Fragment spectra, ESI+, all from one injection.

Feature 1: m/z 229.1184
81.0394:5 83.0461:9 84.0429:4 84.9612:7 96.0704:4 97.9591:5 104.0504:5[C7H6N+ (loss of C3H11NO4)] 105.0332:44[C7H5O+ (loss of C3H12N2O3)] 106.0349:14 109.0654:4[C7H9O+ (loss of C3H8N2O3)] 110.0855:4 113.0576:6 122.0833:8 123.0896:8 136.0954:7 137.1127:5 138.0801:9 139.0868:14[C7H11N2O+ (loss of C3H6O3)] 149.0607:100[C9H9O2+ (loss of CH8N2O2)] 150.0629:10 157.0190:4 160.9811:7 165.1043:6 168.0623:5 193.0986:12 200.0914:4[C9H14NO4+ (loss of CH3N)] 211.1005:14 219.0291:4 229.1156:19
ID: Ion formula probably C10H17N2O4+. This scan alone may not settle the call. Confidence 0.83. Eluted at 93 s.

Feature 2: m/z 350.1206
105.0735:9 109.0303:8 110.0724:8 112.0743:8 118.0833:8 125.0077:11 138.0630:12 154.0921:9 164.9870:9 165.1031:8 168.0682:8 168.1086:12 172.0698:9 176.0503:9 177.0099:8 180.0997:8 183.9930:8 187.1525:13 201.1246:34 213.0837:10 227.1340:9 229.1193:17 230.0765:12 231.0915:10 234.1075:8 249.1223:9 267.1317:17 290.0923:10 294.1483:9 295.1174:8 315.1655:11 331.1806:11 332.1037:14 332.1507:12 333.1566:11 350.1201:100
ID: Unassigned. Eluted at 95 s.

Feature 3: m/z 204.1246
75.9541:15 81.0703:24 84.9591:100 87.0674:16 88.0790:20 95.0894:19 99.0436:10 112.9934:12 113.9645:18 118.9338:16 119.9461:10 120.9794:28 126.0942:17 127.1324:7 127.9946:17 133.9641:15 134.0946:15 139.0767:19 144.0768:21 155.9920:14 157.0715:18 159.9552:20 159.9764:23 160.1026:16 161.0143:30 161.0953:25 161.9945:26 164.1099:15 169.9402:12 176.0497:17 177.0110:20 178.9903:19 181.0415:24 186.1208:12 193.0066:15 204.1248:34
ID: Ion formula probably C9H18NO4+. This scan alone may not settle the call. Some main peaks are unassigned, so the spectrum may be mixed. Eluted at 128 s.

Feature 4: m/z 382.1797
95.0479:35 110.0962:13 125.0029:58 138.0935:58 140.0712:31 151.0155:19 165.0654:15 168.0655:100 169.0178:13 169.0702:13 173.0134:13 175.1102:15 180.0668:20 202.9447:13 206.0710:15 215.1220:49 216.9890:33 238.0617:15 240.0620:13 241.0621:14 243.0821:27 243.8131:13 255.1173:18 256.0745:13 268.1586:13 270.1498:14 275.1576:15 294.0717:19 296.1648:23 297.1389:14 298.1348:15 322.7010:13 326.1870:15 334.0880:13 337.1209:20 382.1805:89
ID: Mass differences fit C2H7N to 337.1209. Fragments with one fitting formula: 140.0712 C7H10NO2+, 110.0962 C7H12N+. Eluted at 89 s.

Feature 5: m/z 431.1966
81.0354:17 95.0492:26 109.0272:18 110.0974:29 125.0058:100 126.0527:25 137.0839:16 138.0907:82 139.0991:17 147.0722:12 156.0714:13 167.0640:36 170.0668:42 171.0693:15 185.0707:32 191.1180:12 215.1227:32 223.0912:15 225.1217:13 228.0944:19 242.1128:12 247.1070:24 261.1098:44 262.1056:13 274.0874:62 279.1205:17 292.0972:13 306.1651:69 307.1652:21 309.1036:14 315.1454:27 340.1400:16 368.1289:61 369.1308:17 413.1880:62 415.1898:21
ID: Fragments with one fitting formula: 110.0974 C7H12N+, 95.0492 C6H7O+. Formula candidates: C18H31N4O6S+ 0.25. Eluted at 109 s.

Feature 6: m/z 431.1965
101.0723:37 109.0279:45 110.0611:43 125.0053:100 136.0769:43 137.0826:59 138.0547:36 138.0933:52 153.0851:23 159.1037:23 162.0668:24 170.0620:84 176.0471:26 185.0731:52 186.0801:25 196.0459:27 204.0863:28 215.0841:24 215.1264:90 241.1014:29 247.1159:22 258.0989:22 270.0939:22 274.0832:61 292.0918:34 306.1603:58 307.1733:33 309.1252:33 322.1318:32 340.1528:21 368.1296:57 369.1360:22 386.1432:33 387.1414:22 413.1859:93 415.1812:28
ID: Mass differences fit H2O to 413.1859. Fragments with one fitting formula: 137.0826 C6H9N4+. Eluted at 47 s.

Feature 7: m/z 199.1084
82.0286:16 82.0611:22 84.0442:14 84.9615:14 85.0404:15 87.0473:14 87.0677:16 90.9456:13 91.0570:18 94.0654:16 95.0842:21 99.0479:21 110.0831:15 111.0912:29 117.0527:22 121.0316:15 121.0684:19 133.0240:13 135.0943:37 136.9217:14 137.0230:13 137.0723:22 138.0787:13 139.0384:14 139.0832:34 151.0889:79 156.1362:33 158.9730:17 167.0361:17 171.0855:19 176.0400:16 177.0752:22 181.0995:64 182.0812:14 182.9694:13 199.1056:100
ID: Mass differences fit NH3 to 182.0812. Fragments with one fitting formula: 111.0912 C6H11N2+, 94.0654 C6H8N+, 85.0404 C3H5N2O+, 84.0442 C4H6NO+, 82.0286 C4H4NO+. Eluted at 87 s.

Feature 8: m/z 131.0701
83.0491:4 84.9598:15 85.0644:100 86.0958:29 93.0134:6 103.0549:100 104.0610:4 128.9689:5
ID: Mass differences fit CH2O2 to 85.0644. Eluted at 59 s.

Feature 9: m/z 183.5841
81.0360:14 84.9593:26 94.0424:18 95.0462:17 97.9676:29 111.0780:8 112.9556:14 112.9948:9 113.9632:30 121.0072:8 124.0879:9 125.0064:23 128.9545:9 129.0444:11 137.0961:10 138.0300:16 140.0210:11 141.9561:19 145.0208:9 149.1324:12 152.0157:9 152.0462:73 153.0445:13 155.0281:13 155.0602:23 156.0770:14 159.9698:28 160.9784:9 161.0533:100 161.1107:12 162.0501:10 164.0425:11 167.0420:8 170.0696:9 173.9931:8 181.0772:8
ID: Not annotated. Eluted at 63 s.

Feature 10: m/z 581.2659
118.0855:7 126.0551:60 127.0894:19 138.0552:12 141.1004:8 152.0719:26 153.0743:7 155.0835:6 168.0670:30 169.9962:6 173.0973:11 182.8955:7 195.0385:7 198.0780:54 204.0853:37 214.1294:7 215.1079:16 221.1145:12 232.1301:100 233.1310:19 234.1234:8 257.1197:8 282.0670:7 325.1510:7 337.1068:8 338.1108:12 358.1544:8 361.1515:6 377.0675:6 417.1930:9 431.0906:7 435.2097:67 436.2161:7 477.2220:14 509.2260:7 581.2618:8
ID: Fragments with one fitting formula: 138.0552 C7H8NO2+, 126.0551 C6H8NO2+. Eluted at 88 s.

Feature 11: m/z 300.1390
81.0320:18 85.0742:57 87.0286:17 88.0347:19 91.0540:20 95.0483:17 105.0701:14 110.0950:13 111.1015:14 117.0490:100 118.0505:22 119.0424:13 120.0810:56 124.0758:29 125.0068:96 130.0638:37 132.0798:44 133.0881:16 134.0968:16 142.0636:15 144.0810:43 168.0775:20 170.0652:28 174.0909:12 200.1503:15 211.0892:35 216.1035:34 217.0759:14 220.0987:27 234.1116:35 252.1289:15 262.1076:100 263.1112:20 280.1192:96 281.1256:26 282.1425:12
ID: Ion formula C13H22N3O3S+; adduct and structure open. This scan alone may not settle the call. Eluted at 80 s.

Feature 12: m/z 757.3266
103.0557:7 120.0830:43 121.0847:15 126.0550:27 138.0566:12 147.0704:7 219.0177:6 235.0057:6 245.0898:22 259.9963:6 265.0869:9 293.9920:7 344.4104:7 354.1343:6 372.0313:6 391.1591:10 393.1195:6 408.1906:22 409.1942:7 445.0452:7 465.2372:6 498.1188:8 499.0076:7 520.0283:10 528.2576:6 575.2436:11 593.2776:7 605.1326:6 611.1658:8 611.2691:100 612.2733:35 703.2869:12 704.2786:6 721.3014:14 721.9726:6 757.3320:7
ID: Mass differences fit C6H10O4 to 611.2691. Eluted at 122 s.

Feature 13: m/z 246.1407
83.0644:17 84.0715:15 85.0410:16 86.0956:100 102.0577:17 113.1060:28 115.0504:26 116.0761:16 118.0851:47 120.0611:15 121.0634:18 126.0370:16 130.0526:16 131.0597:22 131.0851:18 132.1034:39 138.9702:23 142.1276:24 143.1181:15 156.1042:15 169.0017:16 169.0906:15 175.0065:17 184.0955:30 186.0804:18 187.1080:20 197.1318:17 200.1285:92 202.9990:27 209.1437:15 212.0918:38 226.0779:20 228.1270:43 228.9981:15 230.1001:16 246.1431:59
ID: No annotation. Eluted at 60 s.

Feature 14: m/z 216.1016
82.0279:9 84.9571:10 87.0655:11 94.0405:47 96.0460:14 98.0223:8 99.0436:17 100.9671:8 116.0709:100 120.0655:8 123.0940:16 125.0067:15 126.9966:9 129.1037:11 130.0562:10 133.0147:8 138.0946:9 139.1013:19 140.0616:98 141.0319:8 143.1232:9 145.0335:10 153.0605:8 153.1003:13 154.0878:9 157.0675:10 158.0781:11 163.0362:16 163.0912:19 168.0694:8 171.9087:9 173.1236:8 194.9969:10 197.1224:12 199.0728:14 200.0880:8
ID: Ion formula probably C13H14NO2+. This scan alone may not settle the call. Eluted at 53 s.

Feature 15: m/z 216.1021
81.0326:5 84.9603:5 94.0410:44[C6H6O+•] 96.0502:5 100.0438:6 105.0353:8 116.0715:100[C5H10NO2+ (loss of C8H4)] 117.0762:5 125.0057:8 125.0722:4 127.0192:5 132.0685:6 140.0628:55[C11H8+•] 148.0611:6 153.1017:10 163.0925:10 164.0898:4 170.0652:8 176.0508:5 177.0385:4 185.0731:4 200.0905:5 209.0712:7
ID: Ion C13H14NO2+, likely [M+H]+ of C13H13NO2; structure open. Confidence 0.78. Eluted at 113 s.

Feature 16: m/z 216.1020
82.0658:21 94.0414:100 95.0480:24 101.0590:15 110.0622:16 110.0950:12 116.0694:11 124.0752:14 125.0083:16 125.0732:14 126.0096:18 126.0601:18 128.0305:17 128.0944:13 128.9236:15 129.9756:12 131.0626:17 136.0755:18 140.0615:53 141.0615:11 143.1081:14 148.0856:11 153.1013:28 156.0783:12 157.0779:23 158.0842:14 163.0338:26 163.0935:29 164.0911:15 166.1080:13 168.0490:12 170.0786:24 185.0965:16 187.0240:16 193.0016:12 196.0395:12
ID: Ion formula probably C13H14NO2+. Some main peaks are unassigned, so the spectrum may be mixed. Eluted at 141 s.

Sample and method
Species: Homo sapiens
Instrument: maXis
Study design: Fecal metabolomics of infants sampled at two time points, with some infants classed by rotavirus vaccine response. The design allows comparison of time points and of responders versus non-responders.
Extract: ethanol extraction
Clinical group: rotavirus vaccine responder
Material: stool
Recent antibiotic use: Never
Project: CMI - UVA Fecal Metabolomics 10.11.2018
